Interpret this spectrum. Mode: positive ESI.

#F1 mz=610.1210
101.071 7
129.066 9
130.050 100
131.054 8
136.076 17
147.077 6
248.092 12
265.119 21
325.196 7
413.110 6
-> Small ions: 147.077 C5H11N2O3+, 136.076 C8H10NO+, 130.050 C5H8NO3+, 129.066 C5H9N2O2+, 101.071 C4H9N2O+. RT 119 s.

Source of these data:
Organism: Homo sapiens
Mass spectrometer: Q Exactive
Study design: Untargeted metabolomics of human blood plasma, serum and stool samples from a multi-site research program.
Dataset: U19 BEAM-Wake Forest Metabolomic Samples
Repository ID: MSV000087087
